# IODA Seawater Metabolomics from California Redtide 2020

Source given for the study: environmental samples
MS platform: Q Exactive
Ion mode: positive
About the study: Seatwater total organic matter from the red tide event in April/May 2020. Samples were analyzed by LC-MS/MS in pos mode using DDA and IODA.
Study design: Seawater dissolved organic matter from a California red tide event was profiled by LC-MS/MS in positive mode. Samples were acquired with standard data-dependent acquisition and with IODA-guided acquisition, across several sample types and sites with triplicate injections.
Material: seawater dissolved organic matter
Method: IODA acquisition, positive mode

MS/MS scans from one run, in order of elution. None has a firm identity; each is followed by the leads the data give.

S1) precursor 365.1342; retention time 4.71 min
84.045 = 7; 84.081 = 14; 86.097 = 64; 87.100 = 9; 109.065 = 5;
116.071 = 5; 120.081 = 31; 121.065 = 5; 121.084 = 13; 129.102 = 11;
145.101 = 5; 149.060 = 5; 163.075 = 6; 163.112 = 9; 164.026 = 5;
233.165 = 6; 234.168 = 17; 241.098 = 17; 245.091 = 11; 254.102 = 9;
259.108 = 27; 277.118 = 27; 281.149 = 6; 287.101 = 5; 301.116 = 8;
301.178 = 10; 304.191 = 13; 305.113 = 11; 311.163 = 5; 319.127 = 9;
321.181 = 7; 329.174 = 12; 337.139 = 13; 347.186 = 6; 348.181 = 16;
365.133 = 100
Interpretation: Best ion formula, uncertain: C17H21N2O7+.
Peaks:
365.133 C17H21N2O7+ precursor
337.139 C16H21N2O6+ (loss of CO)
305.113 C15H17N2O5+ (loss of C2H4O2)
301.116 C13H19NO7+•
281.149 C14H21N2O4+ (loss of C3O3)
277.118 C14H17N2O4+ (loss of C3H4O3)
259.108 C14H15N2O3+
254.102 C12H16NO5+
245.091 C13H13N2O3+
241.098 C14H13N2O2+
233.165 C14H21N2O+
163.112 C11H15O+
163.075 C10H11O2+
149.060 C9H9O2+
129.102 C6H13N2O+
121.065 C8H9O+
120.081 C8H10N+
116.071 C5H10NO2+
109.065 C7H9O+
86.097 C5H12N+
84.081 C5H10N+
84.045 C4H6NO+

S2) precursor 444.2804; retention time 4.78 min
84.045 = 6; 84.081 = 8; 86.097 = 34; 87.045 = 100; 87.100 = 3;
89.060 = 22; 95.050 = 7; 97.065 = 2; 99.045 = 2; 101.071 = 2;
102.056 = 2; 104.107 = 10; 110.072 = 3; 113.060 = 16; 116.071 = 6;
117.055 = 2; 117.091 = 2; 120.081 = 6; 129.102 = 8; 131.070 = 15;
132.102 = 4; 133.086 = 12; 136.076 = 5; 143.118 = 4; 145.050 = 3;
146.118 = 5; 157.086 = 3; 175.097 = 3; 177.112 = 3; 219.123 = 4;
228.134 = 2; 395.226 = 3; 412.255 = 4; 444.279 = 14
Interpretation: Ion formula C19H42NO10+; adduct and structure open. This scan alone may not settle the call.
Peaks:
444.279 C19H42NO10+ precursor
412.255 C18H38NO9+ (loss of CH4O)
219.123 C10H19O5+
131.070 C6H11O3+
113.060 C6H9O2+
95.050 C6H7O+
89.060 C4H9O2+
87.045 C4H7O2+

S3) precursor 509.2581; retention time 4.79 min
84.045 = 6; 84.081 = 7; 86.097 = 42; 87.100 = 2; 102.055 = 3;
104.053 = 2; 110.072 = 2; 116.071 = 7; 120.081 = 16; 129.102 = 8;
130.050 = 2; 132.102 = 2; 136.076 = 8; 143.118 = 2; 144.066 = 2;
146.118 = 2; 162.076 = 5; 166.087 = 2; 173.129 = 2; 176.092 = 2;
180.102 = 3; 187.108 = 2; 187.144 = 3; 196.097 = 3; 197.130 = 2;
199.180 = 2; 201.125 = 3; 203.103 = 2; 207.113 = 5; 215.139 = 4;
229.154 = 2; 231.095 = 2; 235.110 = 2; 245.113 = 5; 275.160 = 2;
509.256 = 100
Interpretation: Fragments with one fitting formula: 166.087 C9H12NO2+, 162.076 C6H12NO4+, 144.066 C6H10NO3+, 136.076 C8H10NO+, 129.102 C6H13N2O+, 120.081 C8H10N+, 116.071 C5H10NO2+, 102.055 C4H8NO2+, 86.097 C5H12N+, 84.045 C4H6NO+.

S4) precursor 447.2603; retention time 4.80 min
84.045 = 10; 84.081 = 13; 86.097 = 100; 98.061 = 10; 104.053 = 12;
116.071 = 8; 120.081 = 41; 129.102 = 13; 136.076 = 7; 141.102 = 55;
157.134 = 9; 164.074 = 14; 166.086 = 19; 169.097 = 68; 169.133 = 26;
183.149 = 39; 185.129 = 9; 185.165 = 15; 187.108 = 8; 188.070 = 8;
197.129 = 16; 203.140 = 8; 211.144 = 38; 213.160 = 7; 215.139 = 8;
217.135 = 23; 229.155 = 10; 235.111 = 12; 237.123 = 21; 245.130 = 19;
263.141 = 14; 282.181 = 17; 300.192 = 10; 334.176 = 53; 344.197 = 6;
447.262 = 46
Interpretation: Ion C23H35N4O5+, likely [M+H]+ of C23H34N4O5; structure open.
Peaks:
447.262 C23H35N4O5+ precursor
344.197 C19H26N3O3+
334.176 C17H24N3O4+
300.192 C14H26N3O4+
282.181 C14H24N3O3+
245.130 C14H17N2O2+
237.123 C12H17N2O3+
235.111 C15H13N3+•
229.155 C11H21N2O3+
217.135 C13H17N2O+
215.139 C10H19N2O3+
213.160 C11H21N2O2+
211.144 C11H19N2O2+
203.140 C9H19N2O3+
197.129 C10H17N2O2+
188.070 C11H10NO2+
187.108 C8H15N2O3+
185.165 C10H21N2O+
185.129 C9H17N2O2+
183.149 C10H19N2O+
169.133 C9H17N2O+
169.097 C8H13N2O2+
166.086 C9H12NO2+
157.134 C8H17N2O+
141.102 C7H13N2O+
136.076 C8H10NO+
129.102 C6H13N2O+
120.081 C8H10N+
116.071 C5H10NO2+
98.061 C5H8NO+
86.097 C5H12N+
84.081 C5H10N+
84.045 C4H6NO+
Structure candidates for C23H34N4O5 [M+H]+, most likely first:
CC(C)CC(N)C(=O)N1CCCC1C(=O)NC(C)C(=O)NC(Cc1ccccc1)C(=O)O (in silico) (8%)
CCC(C)C(N)C(=O)N1CCCC1C(=O)NC(C)C(=O)NC(Cc1ccccc1)C(=O)O (in silico) (4%)
other (88%)

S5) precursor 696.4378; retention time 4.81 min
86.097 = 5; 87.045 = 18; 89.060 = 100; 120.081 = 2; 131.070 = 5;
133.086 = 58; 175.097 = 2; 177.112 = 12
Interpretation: Likely HO-PEG15-OH, OCCOCCOCCOCCOCCOCCOCCOCCOCCOCCOCCOCCOCCOCCOCCO (C30H62O16, [M+NH4]+). Class: Organooxygen compounds.
Peaks:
177.112 C8H17O4+ from *CCOCCOCCOCCO
131.070 C6H11O3+
89.060 C4H9O2+ from *CCOCCO
87.045 C4H7O2+
Structure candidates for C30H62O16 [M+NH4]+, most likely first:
HO-PEG15-OH, OCCOCCOCCOCCOCCOCCOCCOCCOCCOCCOCCOCCOCCOCCOCCO (89%)
other (11%)

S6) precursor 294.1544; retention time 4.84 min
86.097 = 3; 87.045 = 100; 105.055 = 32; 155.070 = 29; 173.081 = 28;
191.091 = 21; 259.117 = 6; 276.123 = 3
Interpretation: [M+NH4]+ of C12H20O7; best candidate, uncertain: 3R-[3R-(3R-Hydroxybutyryloxy)-butyryloxy)buteric acid, CC(O)CC(=O)OC(C)CC(=O)OC(C)CC(=O)O. Class: Carboxylic acids and derivatives.
Peaks:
259.117 C12H19O6+ (loss of H2O + NH3)
191.091 C8H15O5+
173.081 C8H13O4+
155.070 C8H11O3+
105.055 C4H9O3+
87.045 C4H7O2+
Structure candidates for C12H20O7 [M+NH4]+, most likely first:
3R-[3R-(3R-Hydroxybutyryloxy)-butyryloxy)buteric acid, CC(O)CC(=O)OC(C)CC(=O)OC(C)CC(=O)O (70%)
other (30%)

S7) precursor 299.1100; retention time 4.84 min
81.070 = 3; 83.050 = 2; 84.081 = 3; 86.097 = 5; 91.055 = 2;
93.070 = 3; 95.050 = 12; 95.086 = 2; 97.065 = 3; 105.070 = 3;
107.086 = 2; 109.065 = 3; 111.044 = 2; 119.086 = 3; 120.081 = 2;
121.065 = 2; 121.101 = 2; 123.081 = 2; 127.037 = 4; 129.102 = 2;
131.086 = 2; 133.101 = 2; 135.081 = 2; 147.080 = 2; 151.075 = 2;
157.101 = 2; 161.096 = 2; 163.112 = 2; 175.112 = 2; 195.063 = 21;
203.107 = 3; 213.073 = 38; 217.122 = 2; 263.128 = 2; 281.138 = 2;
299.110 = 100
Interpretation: Fragments with one fitting formula: 161.096 C11H13O+, 157.101 C12H13+, 129.102 C6H13N2O+, 121.065 C8H9O+, 120.081 C8H10N+, 119.086 C9H11+, 111.044 C6H7O2+, 109.065 C7H9O+, 107.086 C8H11+, 105.070 C8H9+, 97.065 C6H9O+, 95.086 C7H11+, 95.050 C6H7O+, 93.070 C7H9+, 91.055 C7H7+, 86.097 C5H12N+.

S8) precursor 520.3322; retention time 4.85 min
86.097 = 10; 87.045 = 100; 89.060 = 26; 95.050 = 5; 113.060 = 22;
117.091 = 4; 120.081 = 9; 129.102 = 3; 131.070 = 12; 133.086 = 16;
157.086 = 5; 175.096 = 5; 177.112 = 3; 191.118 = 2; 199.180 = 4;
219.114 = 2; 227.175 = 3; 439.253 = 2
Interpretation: Likely undecaethylene glycol, OCCOCCOCCOCCOCCOCCOCCOCCOCCOCCOCCO (C22H46O12, [M+NH4]+). Class: Organooxygen compounds.
Peaks:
175.096 C8H15O4+
157.086 C8H13O3+
131.070 C6H11O3+
113.060 C6H9O2+
95.050 C6H7O+
89.060 C4H9O2+ from *CCOCCO
87.045 C4H7O2+
Structure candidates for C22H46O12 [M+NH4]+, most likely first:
undecaethylene glycol, OCCOCCOCCOCCOCCOCCOCCOCCOCCOCCOCCO (70%)
other (30%)

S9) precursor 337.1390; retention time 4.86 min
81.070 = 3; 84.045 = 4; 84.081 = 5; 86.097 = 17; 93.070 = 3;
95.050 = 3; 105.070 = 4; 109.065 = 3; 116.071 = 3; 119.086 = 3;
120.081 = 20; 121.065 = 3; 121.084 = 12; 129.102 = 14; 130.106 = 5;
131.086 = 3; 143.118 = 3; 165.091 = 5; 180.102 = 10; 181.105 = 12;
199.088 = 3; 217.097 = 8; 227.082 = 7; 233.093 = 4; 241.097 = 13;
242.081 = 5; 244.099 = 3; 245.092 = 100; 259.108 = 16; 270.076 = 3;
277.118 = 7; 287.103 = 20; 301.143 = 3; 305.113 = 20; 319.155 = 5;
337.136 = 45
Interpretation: Best ion formula, uncertain: C16H21N2O6+.
Peaks:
337.136 C16H21N2O6+ precursor
305.113 C15H17N2O5+ (loss of CH4O)
287.103 C15H15N2O4+ (loss of CH6O2)
277.118 C14H17N2O4+ (loss of C2H4O2)
259.108 C14H15N2O3+ (loss of C2H6O3)
245.092 C13H13N2O3+ (loss of C3H8O3)
242.081 C14H12NO3+ (loss of C2H9NO3)
241.097 C14H13N2O2+ (loss of C2H8O4)
227.082 C13H11N2O2+
217.097 C12H13N2O2+
180.102 C10H14NO2+
165.091 C10H13O2+
129.102 C6H13N2O+
120.081 C8H10N+
86.097 C5H12N+
84.081 C5H10N+
84.045 C4H6NO+

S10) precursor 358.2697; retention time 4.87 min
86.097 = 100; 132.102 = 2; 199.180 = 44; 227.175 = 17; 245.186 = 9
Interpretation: Ion C18H36N3O4+, likely [M+H]+ of C18H35N3O4; structure open.
Peaks:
245.186 C12H25N2O3+
227.175 C12H23N2O2+
199.180 C11H23N2O+
86.097 C5H12N+
Structure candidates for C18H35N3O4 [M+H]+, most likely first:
Leu-leu-leu, CC(C)CC(N)C(=O)NC(CC(C)C)C(=O)NC(CC(C)C)C(=O)O (15%)
Ile-Ile-Ile, CCC(C)C(N)C(=O)NC(C(=O)NC(C(=O)O)C(C)CC)C(C)CC (4%)
other (81%)

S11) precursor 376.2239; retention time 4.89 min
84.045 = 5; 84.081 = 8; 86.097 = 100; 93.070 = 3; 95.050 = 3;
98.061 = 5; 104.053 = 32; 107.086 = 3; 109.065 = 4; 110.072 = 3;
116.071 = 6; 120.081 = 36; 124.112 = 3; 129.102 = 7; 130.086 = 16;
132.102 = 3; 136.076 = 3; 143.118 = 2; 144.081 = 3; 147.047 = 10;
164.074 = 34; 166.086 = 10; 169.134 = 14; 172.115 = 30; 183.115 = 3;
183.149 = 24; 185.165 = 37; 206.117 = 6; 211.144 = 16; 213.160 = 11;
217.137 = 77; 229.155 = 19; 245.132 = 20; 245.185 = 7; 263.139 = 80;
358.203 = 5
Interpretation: Ion C20H30N3O4+, likely [M+H]+ of C20H29N3O4; structure open. This scan alone may not settle the call.
Peaks:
263.139 C14H19N2O3+
229.155 C11H21N2O3+
213.160 C11H21N2O2+
211.144 C11H19N2O2+
206.117 C12H16NO2+
185.165 C10H21N2O+
183.149 C10H19N2O+
169.134 C9H17N2O+
166.086 C9H12NO2+
130.086 C6H12NO2+
129.102 C6H13N2O+
120.081 C8H10N+
116.071 C5H10NO2+
98.061 C5H8NO+
86.097 C5H12N+
84.081 C5H10N+
84.045 C4H6NO+
Structure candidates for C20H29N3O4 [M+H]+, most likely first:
COC(=O)C(Cc1ccccc1)NC(=O)C(NC(=O)C1CCCN1)C(C)C (in silico) (6%)
COC(=O)C(Cc1ccccc1)NC(=O)C1CCCN1C(=O)C(N)C(C)C (in silico) (4%)
other (90%)

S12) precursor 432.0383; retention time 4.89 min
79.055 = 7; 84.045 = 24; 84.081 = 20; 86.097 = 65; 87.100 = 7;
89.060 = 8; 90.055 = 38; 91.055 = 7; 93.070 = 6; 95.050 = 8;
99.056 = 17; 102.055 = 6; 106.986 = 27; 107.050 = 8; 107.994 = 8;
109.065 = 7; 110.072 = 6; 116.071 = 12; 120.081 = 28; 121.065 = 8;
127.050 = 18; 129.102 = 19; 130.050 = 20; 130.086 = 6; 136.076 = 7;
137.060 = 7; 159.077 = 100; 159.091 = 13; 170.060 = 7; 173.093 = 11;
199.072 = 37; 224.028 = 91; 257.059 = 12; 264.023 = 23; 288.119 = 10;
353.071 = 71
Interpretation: Fragments with one fitting formula: 159.077 C6H11N2O3+, 137.060 C8H9O2+, 136.076 C8H10NO+, 130.086 C6H12NO2+, 130.050 C5H8NO3+, 129.102 C6H13N2O+, 127.050 C5H7N2O2+, 121.065 C8H9O+, 120.081 C8H10N+, 116.071 C5H10NO2+, 110.072 C5H8N3+, 109.065 C7H9O+, 107.050 C7H7O+, 102.055 C4H8NO2+, 99.056 C4H7N2O+, 95.050 C6H7O+, 93.070 C7H9+, 90.055 C3H8NO2+, 89.060 C4H9O2+, 84.081 C5H10N+.

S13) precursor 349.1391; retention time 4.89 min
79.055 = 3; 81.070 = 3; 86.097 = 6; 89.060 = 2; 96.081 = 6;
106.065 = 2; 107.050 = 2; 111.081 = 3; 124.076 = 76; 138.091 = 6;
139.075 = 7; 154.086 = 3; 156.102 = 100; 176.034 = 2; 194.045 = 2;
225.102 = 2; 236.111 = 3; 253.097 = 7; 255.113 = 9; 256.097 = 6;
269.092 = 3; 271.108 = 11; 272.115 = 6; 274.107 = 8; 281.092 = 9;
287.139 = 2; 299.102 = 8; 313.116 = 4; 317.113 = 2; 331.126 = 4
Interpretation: Ion C17H21N2O6+, likely [M+H]+ of C17H20N2O6; structure open. This scan alone may not settle the call.
Peaks:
299.102 C16H15N2O4+ (loss of CH6O2)
281.092 C16H13N2O3+ (loss of CH8O3)
274.107 C15H16NO4+ (loss of C2H5NO2)
271.108 C15H15N2O3+ (loss of C2H6O3)
256.097 C15H14NO3+ (loss of C2H7NO3)
255.113 C15H15N2O2+ (loss of C2H6O4)
253.097 C15H13N2O2+ (loss of C2H8O4)
156.102 C8H14NO2+
139.075 C8H11O2+
138.091 C8H12NO+
124.076 C7H10NO+
96.081 C6H10N+
86.097 C5H12N+

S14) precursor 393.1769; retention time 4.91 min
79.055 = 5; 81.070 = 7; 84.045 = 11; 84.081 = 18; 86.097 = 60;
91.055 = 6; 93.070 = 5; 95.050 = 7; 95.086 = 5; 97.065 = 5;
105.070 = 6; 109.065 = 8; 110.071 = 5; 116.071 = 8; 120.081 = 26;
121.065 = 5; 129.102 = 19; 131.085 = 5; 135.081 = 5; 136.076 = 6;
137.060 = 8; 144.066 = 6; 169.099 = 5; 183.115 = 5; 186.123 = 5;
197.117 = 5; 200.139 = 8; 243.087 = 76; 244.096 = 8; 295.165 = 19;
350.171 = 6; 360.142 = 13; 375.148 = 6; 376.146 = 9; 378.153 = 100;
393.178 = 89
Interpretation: Ion C18H25N4O6+, likely [M+H]+ of C18H24N4O6; structure open.
Peaks:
393.178 C18H25N4O6+ precursor
378.153 C17H22N4O6+•
360.142 C17H20N4O5+•
350.171 C17H24N3O5+ (loss of HNCO)
295.165 C15H23N2O4+ (loss of C3H2N2O2)
200.139 C9H18N3O2+
197.117 C11H17O3+
186.123 C8H16N3O2+
144.066 C6H10NO3+
137.060 C8H9O2+
136.076 C8H10NO+
129.102 C6H13N2O+
121.065 C8H9O+
120.081 C8H10N+
116.071 C5H10NO2+
110.071 C5H8N3+
109.065 C7H9O+
105.070 C8H9+
97.065 C6H9O+
95.086 C7H11+
95.050 C6H7O+
93.070 C7H9+
91.055 C7H7+
86.097 C5H12N+
84.081 C5H10N+
84.045 C4H6NO+
81.070 C6H9+
79.055 C6H7+
Structure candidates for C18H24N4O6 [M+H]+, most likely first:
Cc1cc2c(cc1C)N(CC(O)C(O)C(O)CO)c1[nH]c(=O)[nH]c(=O)c1N2C (50%)
other (50%)

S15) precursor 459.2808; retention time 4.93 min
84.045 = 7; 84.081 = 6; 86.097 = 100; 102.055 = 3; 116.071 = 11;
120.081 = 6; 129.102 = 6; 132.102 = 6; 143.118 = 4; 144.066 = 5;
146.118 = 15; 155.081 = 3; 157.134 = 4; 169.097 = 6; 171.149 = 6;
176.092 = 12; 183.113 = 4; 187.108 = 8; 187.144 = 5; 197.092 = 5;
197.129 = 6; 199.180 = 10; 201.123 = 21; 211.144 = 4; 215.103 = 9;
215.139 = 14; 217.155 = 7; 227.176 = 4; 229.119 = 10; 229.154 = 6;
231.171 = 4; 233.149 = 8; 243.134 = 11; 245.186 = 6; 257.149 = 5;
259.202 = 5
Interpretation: [M+H]+ of C21H38N4O7; a weak lead is CCC(C)C(N)C(=O)NC(CC(C)C)C(=O)NC(CC(=O)O)C(=O)NC(C(=O)O)C(C)C or something close to it. Class: Polypeptides.
Peaks:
259.202 C13H27N2O3+
257.149 C12H21N2O4+
245.186 C12H25N2O3+
243.134 C11H19N2O4+
233.149 C10H21N2O4+
229.154 C11H21N2O3+
229.119 C10H17N2O4+
217.155 C10H21N2O3+
215.139 C10H19N2O3+
215.103 C9H15N2O4+
201.123 C9H17N2O3+
199.180 C11H23N2O+
197.129 C10H17N2O2+
197.092 C9H13N2O3+
187.144 C9H19N2O2+
187.108 C8H15N2O3+
176.092 C7H14NO4+
171.149 C9H19N2O+
169.097 C8H13N2O2+
157.134 C8H17N2O+
146.118 C7H16NO2+
144.066 C6H10NO3+
132.102 C6H14NO2+
129.102 C6H13N2O+
120.081 C8H10N+
116.071 C5H10NO2+
86.097 C5H12N+
84.081 C5H10N+
84.045 C4H6NO+

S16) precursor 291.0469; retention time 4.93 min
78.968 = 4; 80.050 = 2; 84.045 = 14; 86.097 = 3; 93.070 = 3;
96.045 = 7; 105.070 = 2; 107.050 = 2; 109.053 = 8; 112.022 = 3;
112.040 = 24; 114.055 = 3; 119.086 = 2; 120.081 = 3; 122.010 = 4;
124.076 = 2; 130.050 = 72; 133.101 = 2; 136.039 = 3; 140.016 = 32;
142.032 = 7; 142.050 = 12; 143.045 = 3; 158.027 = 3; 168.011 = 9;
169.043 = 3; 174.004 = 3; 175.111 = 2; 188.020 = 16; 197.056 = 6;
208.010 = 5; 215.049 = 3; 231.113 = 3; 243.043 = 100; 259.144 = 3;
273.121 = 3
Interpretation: Ion C10H15N2O4S2+, likely [M+H]+ of C10H14N2O4S2; structure open. Class: Carboxylic acids and derivatives.
Peaks:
243.043 C9H11N2O4S+ (loss of CH4S)
208.010 C6H10NO3S2+ (loss of C4H5NO)
197.056 C8H9N2O4+ (loss of C2H6S2)
188.020 C7H10NOS2+
168.011 C7H6NO2S+
142.050 C6H8NO3+
142.032 C6H8NOS+
140.016 C6H6NOS+
130.050 C5H8NO3+
112.040 C5H6NO2+
96.045 C5H6NO+
84.045 C4H6NO+
